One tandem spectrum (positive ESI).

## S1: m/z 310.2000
mz=79.0551 int=0.066 = C6H7+, mz=81.0701 int=0.204 = C6H9+, mz=83.0856 int=0.171 = C6H11+, mz=93.0708 int=0.086 = C7H9+, mz=95.0855 int=0.155 = C7H11+, mz=97.1013 int=0.153 = C7H13+, mz=107.0866 int=0.091, mz=109.1024 int=0.094, mz=111.0811 int=0.055 = C7H11O+, mz=121.1012 int=0.162
mz=123.1169 int=0.159, mz=135.0454 int=0.060, mz=135.1172 int=0.099, mz=149.1345 int=0.071, mz=161.0986 int=0.085, mz=202.1105 int=0.074, mz=237.2234 int=0.050, mz=251.1659 int=0.121, mz=267.1560 int=0.141 = C13H24NaO4+ (C2H5N lost), mz=271.0867 int=0.051
mz=279.0790 int=0.055, mz=310.1984 int=1.000 = C15H29NNaO4+ (precursor)
Annotation?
Ion C15H29NNaO4+, likely [M+Na]+ of C15H29NO4; structure open. This ion alone may not settle the call. Eluted at 260 s.

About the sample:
The study covers: Homo sapiens, Propionibacterium acnes
MS platform: Q Exactive
Preparation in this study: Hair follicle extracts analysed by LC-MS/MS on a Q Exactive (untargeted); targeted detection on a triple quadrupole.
Dataset: hair follicles propimycin detection
Keywords: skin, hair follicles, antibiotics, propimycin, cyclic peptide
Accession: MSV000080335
